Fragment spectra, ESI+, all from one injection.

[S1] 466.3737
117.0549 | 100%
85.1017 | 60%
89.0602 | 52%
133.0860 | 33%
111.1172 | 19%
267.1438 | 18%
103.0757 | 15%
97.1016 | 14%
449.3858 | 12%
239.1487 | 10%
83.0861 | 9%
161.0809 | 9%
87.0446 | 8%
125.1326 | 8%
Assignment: [M+NH4]+ of C24H48O7; a weak lead is CCCCCCCCCCCCCOCCOCCOCCOCCOCC(=O)OC or something close to it. (p = 0.59). RT 671 s.
Fragment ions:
- 83.0861 = C6H11+
- 85.1017 = C6H13+
- 87.0446 = C4H7O2+
- 97.1016 = C7H13+
- 103.0757 = C5H11O2+
- 111.1172 = C8H15+
- 117.0549 = C5H9O3+
- 125.1326 = C9H17+
- 161.0809 = C7H13O4+
- 239.1487 = C10H23O6+
- 267.1438 = C11H23O7+
Candidates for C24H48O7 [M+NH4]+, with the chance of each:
- CCCCCCCCCCCCCOCCOCCOCCOCCOCC(=O)OC, p=59%
- something else, p=41%

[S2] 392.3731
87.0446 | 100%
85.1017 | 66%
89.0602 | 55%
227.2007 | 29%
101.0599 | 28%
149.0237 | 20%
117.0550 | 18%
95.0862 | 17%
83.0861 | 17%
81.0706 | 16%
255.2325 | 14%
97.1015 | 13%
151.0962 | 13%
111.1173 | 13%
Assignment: Ion formula probably C22H50NO4+. (p = 0.72). RT 681 s.
Fragment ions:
- 81.0706 = C6H9+
- 83.0861 = C6H11+
- 85.1017 = C6H13+
- 87.0446 = C4H7O2+
- 95.0862 = C7H11+
- 97.1015 = C7H13+
- 101.0599 = C5H9O2+
- 111.1173 = C8H15+
- 117.0550 = C5H9O3+
- 151.0962 = C6H15O4+
Candidates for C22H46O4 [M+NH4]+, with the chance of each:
- 2-[2-(2-hexadecoxyethoxy)ethoxy]ethanol, CCCCCCCCCCCCCCCCOCCOCCOCCO, p=49%
- something else, p=51%

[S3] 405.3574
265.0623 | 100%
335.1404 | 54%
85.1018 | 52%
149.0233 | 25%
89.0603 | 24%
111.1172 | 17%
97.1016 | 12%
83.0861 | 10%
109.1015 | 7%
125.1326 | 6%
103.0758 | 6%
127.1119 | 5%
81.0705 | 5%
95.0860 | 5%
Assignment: Ion formula probably C23H49O5+. RT 673 s.

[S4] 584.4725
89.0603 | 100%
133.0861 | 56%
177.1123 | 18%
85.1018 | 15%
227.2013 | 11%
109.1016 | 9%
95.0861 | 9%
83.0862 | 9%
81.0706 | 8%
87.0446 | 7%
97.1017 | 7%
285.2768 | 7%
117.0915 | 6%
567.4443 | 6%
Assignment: [M+NH4]+ of C30H62O9; a weak lead is CCCCCCCCCCCCCCOCCOCCOCCOCCOCCOCCOCCOCCO or something close to it. (p = 0.61). RT 677 s.
Fragment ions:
- 81.0706 = C6H9+
- 83.0862 = C6H11+
- 85.1018 = C6H13+
- 87.0446 = C4H7O2+
- 89.0603 = C4H9O2+
- 95.0861 = C7H11+
- 97.1017 = C7H13+
- 109.1016 = C8H13+
- 117.0915 = C6H13O2+
- 133.0861 = C6H13O3+
- 177.1123 = C8H17O4+
- 227.2013 = C14H27O2+
Candidates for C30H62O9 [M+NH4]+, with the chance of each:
- CCCCCCCCCCCCCCOCCOCCOCCOCCOCCOCCOCCOCCO, p=61%
- something else, p=39%

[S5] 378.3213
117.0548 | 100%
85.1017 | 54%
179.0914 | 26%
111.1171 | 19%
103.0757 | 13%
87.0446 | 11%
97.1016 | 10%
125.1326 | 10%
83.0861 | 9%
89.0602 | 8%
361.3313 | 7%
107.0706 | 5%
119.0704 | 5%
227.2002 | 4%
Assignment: [M+NH4]+ of C20H40O5; a weak lead is methyl 2-[2-(2-tridecoxyethoxy)ethoxy]acetate, CCCCCCCCCCCCCOCCOCCOCC(=O)OC or something close to it. (p = 0.51). RT 674 s.
Fragment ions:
- 83.0861 = C6H11+
- 85.1017 = C6H13+
- 87.0446 = C4H7O2+
- 97.1016 = C7H13+
- 103.0757 = C5H11O2+
- 107.0706 = C4H11O3+
- 111.1171 = C8H15+
- 117.0548 = C5H9O3+
- 119.0704 = C5H11O3+
- 125.1326 = C9H17+
- 179.0914 = C7H15O5+
Candidates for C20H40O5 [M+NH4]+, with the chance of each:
- methyl 2-[2-(2-tridecoxyethoxy)ethoxy]acetate, CCCCCCCCCCCCCOCCOCCOCC(=O)OC, p=51%
- something else, p=49%

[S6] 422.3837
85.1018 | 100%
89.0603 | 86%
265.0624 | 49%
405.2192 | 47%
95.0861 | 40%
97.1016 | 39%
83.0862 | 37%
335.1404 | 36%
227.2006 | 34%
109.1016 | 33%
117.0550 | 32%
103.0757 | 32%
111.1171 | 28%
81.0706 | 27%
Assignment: Ion C23H52NO5+, likely [M+NH4]+ of C23H48O5; structure open. (p = 0.76). RT 683 s.
Fragment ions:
- 81.0706 = C6H9+
- 83.0862 = C6H11+
- 85.1018 = C6H13+
- 95.0861 = C7H11+
- 97.1016 = C7H13+
- 103.0757 = C5H11O2+
- 109.1016 = C8H13+
- 111.1171 = C8H15+
- 117.0550 = C5H9O3+
- 227.2006 = C14H27O2+

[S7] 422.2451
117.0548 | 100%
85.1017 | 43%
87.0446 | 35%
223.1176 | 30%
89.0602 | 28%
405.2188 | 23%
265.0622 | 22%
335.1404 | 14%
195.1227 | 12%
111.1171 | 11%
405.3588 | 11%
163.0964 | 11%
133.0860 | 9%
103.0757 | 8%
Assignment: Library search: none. No formula scored well. Low-mass fragments fit 133.0860 C6H13O3+, 117.0548 C5H9O3+, 111.1171 C8H15+, 103.0757 C5H11O2+, 89.0602 C4H9O2+, 87.0446 C4H7O2+, 85.1017 C6H13+. RT 670 s.

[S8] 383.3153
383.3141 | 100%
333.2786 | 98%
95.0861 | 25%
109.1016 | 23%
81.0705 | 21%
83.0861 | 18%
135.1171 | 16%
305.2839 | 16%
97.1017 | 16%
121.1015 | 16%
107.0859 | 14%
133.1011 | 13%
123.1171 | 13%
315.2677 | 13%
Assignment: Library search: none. No formula scored well. Low-mass fragments fit 135.1171 C10H15+, 133.1011 C10H13+, 123.1171 C9H15+, 121.1015 C9H13+, 109.1016 C8H13+, 107.0859 C8H11+, 97.1017 C7H13+, 95.0861 C7H11+, 83.0861 C6H11+, 81.0705 C6H9+. RT 673 s.

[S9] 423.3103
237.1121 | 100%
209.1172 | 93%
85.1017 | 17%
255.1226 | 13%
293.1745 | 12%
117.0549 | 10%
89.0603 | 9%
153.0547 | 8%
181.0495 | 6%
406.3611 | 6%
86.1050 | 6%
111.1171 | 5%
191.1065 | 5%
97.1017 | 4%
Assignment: Ion C25H43O5+, likely [M+H]+ of C25H42O5; structure open. (p = 0.82). RT 674 s.
Fragment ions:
- 85.1017 = C6H13+
- 97.1017 = C7H13+
- 111.1171 = C8H15+
- 117.0549 = C5H9O3+
- 153.0547 = C8H9O3+
- 181.0495 = C9H9O4+
- 191.1065 = C12H15O2+
- 209.1172 = C12H17O3+
- 237.1121 = C13H17O4+
- 255.1226 = C13H19O5+

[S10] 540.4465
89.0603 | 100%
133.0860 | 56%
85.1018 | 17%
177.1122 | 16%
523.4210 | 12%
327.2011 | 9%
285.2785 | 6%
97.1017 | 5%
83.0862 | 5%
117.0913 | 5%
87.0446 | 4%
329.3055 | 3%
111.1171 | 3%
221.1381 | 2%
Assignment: [M+NH4]+ of C28H58O8; a weak lead is CCCCCCCCCCCCCCOCCOCCOCCOCCOCCOCCOCCO or something close to it. Likely class: Organooxygen compounds. (p = 0.53). RT 677 s.
Fragment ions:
- 83.0862 = C6H11+
- 85.1018 = C6H13+
- 97.1017 = C7H13+
- 117.0913 = C6H13O2+
- 523.4210 = C28H59O8+ (loss of NH3)
Candidates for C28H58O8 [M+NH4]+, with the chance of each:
- CCCCCCCCCCCCCCOCCOCCOCCOCCOCCOCCOCCO, p=53%
- something else, p=47%

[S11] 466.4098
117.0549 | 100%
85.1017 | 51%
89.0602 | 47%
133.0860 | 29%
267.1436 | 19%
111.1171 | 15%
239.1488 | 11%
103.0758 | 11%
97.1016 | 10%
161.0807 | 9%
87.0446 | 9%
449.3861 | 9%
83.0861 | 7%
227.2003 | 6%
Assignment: [M+NH4]+ of C25H52O6; a weak lead is CCCCCCCCCCCCCCCOCCOCCOCCOCCOCCO or something close to it. (p = 0.52). RT 670 s.
Fragment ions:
- 83.0861 = C6H11+
- 85.1017 = C6H13+
- 87.0446 = C4H7O2+
- 97.1016 = C7H13+
- 103.0758 = C5H11O2+
- 111.1171 = C8H15+
- 117.0549 = C5H9O3+
- 161.0807 = C7H13O4+
- 227.2003 = C14H27O2+
- 239.1488 = C10H23O6+
- 449.3861 = C25H53O6+ (loss of NH3)
Candidates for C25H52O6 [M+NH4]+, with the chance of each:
- CCCCCCCCCCCCCCCOCCOCCOCCOCCOCCO, p=27%
- something else, p=73%

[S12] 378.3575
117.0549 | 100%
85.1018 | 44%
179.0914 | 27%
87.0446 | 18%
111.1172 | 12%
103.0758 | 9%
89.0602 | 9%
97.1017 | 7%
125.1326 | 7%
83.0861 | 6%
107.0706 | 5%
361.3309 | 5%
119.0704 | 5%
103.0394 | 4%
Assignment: Ion C21H48NO4+, likely [M+NH4]+ of C21H44O4; structure open. This scan alone may not settle the call. (p = 0.87). RT 673 s.
Fragment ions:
- 83.0861 = C6H11+
- 85.1018 = C6H13+
- 87.0446 = C4H7O2+
- 97.1017 = C7H13+
- 103.0758 = C5H11O2+
- 107.0706 = C4H11O3+
- 111.1172 = C8H15+
- 117.0549 = C5H9O3+
- 119.0704 = C5H11O3+
- 125.1326 = C9H17+

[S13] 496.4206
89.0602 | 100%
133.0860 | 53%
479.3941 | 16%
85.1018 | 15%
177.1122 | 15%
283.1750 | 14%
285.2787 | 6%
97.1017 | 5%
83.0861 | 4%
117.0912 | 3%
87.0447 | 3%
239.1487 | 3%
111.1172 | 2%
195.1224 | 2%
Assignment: [M+NH4]+ of C26H54O7; a weak lead is 3,6,9,12,15,18-Hexaoxadotriacontan-1-ol, CCCCCCCCCCCCCCOCCOCCOCCOCCOCCOCCO or something close to it. (p = 0.59). RT 678 s.
Fragment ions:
- 85.1018 = C6H13+
- 97.1017 = C7H13+
- 283.1750 = C12H27O7+
Candidates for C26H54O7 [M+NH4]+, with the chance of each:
- 3,6,9,12,15,18-Hexaoxadotriacontan-1-ol, CCCCCCCCCCCCCCOCCOCCOCCOCCOCCOCCO, p=59%
- something else, p=41%

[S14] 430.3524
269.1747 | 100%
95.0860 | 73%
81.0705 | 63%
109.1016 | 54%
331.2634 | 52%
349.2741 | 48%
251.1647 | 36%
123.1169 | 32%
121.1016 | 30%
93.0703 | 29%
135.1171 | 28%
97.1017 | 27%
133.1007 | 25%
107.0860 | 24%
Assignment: Ion C24H48NO5+, likely [M+NH4]+ of C24H44O5; structure open. (p = 0.72). RT 678 s.
Fragment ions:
- 81.0705 = C6H9+
- 93.0703 = C7H9+
- 95.0860 = C7H11+
- 97.1017 = C7H13+
- 107.0860 = C8H11+
- 109.1016 = C8H13+
- 121.1016 = C9H13+
- 123.1169 = C9H15+
- 133.1007 = C10H13+
- 135.1171 = C10H15+
- 331.2634 = C22H35O2+ (loss of C2H13NO3)
- 349.2741 = C22H37O3+ (loss of C2H11NO2)

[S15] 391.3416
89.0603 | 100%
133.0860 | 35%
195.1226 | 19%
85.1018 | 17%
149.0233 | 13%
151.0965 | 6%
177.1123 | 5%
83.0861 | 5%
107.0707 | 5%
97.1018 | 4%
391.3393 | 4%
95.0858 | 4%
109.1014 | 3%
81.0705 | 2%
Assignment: [M+H]+ of C22H46O5; a weak lead is 2-[2-[2-(2-tetradecoxyethoxy)ethoxy]ethoxy]ethanol, CCCCCCCCCCCCCCOCCOCCOCCOCCO or something close to it. (p = 0.69). RT 679 s.
Fragment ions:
- 83.0861 = C6H11+
- 85.1018 = C6H13+
- 97.1018 = C7H13+
- 107.0707 = C4H11O3+
- 151.0965 = C6H15O4+
- 195.1226 = C8H19O5+
- 391.3393 = C22H47O5+ (precursor)
Candidates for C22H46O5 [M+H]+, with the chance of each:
- 2-[2-[2-(2-tetradecoxyethoxy)ethoxy]ethoxy]ethanol, CCCCCCCCCCCCCCOCCOCCOCCOCCO, p=69%
- something else, p=31%

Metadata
Source given for the study: environmental samples
Instrument: Q Exactive
Preparation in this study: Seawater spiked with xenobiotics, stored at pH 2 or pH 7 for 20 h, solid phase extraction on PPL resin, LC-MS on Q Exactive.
Treatment: xenobiotic mix spike
Time: 20 h
Material: seawater extracted on PPL resin
Setting: coastal seawater pier
Dose: 10 ng
Storage ph: 2
Title: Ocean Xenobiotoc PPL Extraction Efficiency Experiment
Keywords: DOM, Xenobiotics, PPL Solid Phase Extraction, Extraction Efficiency, Non-Targeted Screening
MassIVE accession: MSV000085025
